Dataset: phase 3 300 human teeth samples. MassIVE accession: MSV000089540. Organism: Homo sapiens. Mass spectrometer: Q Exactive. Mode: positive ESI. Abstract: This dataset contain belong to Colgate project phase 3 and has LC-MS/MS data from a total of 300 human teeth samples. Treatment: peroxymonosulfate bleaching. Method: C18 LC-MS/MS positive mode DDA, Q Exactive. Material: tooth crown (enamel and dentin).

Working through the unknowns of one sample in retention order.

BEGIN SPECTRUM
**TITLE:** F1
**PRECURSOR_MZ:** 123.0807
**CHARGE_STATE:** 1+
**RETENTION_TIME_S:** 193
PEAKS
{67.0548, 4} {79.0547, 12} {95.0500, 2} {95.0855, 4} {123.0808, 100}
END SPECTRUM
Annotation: Likely formula C8H10O ([M+H]+, ion C8H11O+).
Peak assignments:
- 67.0548 = C5H7+
- 79.0547 = C6H7+
- 95.0500 = C6H7O+
- 95.0855 = C7H11+

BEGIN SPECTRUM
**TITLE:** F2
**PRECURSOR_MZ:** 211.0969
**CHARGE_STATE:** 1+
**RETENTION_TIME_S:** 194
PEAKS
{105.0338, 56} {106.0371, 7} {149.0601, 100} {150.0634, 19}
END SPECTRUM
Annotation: [M+H]+ of C11H14O4, probably 2-(2-Hydroxyethoxy)ethyl benzoate, O=C(OCCOCCO)c1ccccc1. Class: Benzene and substituted derivatives.
Peak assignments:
- 105.0338 = C7H5O+ benzoyl
- 149.0601 = C9H9O2+
Candidates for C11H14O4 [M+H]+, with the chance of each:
- 2-(2-Hydroxyethoxy)ethyl benzoate, O=C(OCCOCCO)c1ccccc1 (76%)
- something else (24%)

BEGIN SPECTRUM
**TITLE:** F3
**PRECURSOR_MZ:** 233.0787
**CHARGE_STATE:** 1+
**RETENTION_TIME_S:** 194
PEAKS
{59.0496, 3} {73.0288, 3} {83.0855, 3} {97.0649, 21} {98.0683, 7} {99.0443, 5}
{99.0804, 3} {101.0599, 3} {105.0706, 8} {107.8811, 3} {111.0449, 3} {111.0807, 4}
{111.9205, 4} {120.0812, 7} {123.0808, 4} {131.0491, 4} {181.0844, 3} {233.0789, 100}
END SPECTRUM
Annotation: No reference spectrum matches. No formula scored well. Fragments with one fitting formula: 111.0807 C7H11O+, 111.0449 C6H7O2+, 105.0706 C8H9+, 101.0599 C5H9O2+, 99.0443 C5H7O2+, 97.0649 C6H9O+, 83.0855 C6H11+, 73.0288 C3H5O2+, 59.0496 C3H7O+.

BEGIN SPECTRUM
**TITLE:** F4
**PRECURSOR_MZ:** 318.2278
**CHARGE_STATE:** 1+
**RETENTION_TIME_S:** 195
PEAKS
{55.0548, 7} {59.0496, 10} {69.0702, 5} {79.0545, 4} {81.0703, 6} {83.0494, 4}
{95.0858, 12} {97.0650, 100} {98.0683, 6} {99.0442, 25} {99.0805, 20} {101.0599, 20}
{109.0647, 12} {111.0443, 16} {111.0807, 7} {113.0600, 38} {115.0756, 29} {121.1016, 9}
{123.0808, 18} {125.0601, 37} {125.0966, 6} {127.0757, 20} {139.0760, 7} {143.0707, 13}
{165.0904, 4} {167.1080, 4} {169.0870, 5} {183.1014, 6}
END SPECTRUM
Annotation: Likely formula C16H28O5 ([M+NH4]+, ion C16H32NO5+).
Peak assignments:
- 55.0548 = C4H7+
- 59.0496 = C3H7O+
- 69.0702 = C5H9+
- 81.0703 = C6H9+
- 83.0494 = C5H7O+
- 95.0858 = C7H11+
- 97.0650 = C6H9O+
- 99.0442 = C5H7O2+
- 99.0805 = C6H11O+
- 101.0599 = C5H9O2+
- 109.0647 = C7H9O+
- 111.0443 = C6H7O2+
- 111.0807 = C7H11O+
- 113.0600 = C6H9O2+
- 115.0756 = C6H11O2+
- 121.1016 = C9H13+
- 125.0601 = C7H9O2+
- 125.0966 = C8H13O+
- 127.0757 = C7H11O2+
- 139.0760 = C8H11O2+
- 143.0707 = C7H11O3+
- 167.1080 = C10H15O2+
- 169.0870 = C9H13O3+

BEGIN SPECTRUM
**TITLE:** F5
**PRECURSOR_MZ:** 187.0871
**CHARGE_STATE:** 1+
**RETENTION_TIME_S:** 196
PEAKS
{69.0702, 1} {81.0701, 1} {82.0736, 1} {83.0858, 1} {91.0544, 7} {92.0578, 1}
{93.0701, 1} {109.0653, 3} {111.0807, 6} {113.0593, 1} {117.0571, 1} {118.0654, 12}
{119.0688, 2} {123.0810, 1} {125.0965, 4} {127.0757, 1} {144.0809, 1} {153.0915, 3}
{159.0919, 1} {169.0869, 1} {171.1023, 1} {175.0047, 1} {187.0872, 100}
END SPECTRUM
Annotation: Best ion formula, uncertain: C11H11N2O+.
Peak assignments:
- 91.0544 = C7H7+
- 93.0701 = C7H9+
- 109.0653 = C7H9O+
- 118.0654 = C8H8N+
- 144.0809 = C10H10N+
- 159.0919 = C10H11N2+
- 187.0872 = C11H11N2O+ (precursor)

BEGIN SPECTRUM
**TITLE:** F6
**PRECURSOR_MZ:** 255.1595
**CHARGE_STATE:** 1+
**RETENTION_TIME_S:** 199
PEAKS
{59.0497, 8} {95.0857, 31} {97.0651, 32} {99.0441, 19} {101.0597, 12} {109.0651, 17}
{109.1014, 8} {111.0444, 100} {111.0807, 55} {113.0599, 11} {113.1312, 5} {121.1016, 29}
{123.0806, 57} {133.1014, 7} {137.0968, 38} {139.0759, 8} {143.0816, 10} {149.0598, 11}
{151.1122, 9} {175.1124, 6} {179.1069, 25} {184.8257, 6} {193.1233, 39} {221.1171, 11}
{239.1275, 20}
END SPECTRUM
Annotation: Likely formula C14H22O4 ([M+H]+, ion C14H23O4+).
Peak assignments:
- 59.0497 = C3H7O+
- 95.0857 = C7H11+
- 97.0651 = C6H9O+
- 99.0441 = C5H7O2+
- 101.0597 = C5H9O2+
- 109.0651 = C7H9O+
- 109.1014 = C8H13+
- 111.0444 = C6H7O2+
- 111.0807 = C7H11O+
- 113.0599 = C6H9O2+
- 121.1016 = C9H13+
- 133.1014 = C10H13+
- 137.0968 = C9H13O+
- 139.0759 = C8H11O2+
- 151.1122 = C10H15O+
- 175.1124 = C12H15O+
- 179.1069 = C11H15O2+
- 193.1233 = C12H17O2+
- 221.1171 = C13H17O3+
- 239.1275 = C13H19O4+
Candidates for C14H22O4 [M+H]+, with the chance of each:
- Tricholactone, COC1=CC(=O)OC(C(C)CC(C)CC(C)=O)C1 (15%)
- CC(C=O)=CC(C)=CC1(C)OC(C)C(C)(O)C1O (10%)
- something else (75%)

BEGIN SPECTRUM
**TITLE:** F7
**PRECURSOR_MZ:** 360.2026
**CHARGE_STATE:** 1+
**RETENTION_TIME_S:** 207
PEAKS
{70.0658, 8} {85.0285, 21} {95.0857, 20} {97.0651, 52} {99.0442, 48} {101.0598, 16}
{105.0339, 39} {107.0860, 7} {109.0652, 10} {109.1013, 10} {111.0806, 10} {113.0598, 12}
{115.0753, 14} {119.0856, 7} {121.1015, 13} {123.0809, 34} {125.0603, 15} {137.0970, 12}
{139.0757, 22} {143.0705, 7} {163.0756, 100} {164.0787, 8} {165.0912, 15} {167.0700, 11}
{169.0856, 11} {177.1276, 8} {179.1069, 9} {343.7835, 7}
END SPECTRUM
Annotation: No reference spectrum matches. Formula candidates: C17H30NO7+ (score 0.86, explains 93%). Under C17H30NO7+: assigned ions: 179.1069 C11H15O2+, 177.1276 C12H17O+, 169.0856 C9H13O3+, 167.0700 C9H11O3+, 165.0912 C10H13O2+, 163.0756 C10H11O2+, 143.0705 C7H11O3+, 139.0757 C8H11O2+, 137.0970 C9H13O+, 125.0603 C7H9O2+, 121.1015 C9H13+, 119.0856 C9H11+, 115.0753 C6H11O2+, 113.0598 C6H9O2+, 111.0806 C7H11O+, 109.1013 C8H13+, 109.0652 C7H9O+, 107.0860 C8H11+, 105.0339 C7H5O+, 101.0598 C5H9O2+, 99.0442 C5H7O2+, 97.0651 C6H9O+, 95.0857 C7H11+, 85.0285 C4H5O2+.

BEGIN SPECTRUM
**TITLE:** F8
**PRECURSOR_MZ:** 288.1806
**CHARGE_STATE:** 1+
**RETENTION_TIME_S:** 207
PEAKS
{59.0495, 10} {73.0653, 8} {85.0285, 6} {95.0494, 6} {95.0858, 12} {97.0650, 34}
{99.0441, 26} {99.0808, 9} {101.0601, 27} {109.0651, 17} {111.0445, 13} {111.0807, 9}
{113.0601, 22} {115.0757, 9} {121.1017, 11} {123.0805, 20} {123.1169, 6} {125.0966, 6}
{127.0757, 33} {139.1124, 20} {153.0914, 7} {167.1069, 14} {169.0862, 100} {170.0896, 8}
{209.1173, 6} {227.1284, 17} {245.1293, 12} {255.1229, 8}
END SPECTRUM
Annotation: Likely formula C14H22O5 ([M+NH4]+, ion C14H26NO5+).
Peak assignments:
- 59.0495 = C3H7O+
- 73.0653 = C4H9O+
- 85.0285 = C4H5O2+
- 95.0494 = C6H7O+
- 95.0858 = C7H11+
- 97.0650 = C6H9O+
- 99.0441 = C5H7O2+
- 99.0808 = C6H11O+
- 101.0601 = C5H9O2+
- 109.0651 = C7H9O+
- 111.0445 = C6H7O2+
- 111.0807 = C7H11O+
- 113.0601 = C6H9O2+
- 115.0757 = C6H11O2+
- 121.1017 = C9H13+
- 123.1169 = C9H15+
- 125.0966 = C8H13O+
- 127.0757 = C7H11O2+
- 139.1124 = C9H15O+
- 153.0914 = C9H13O2+
- 167.1069 = C10H15O2+
- 169.0862 = C9H13O3+
- 209.1173 = C12H17O3+
- 227.1284 = C12H19O4+
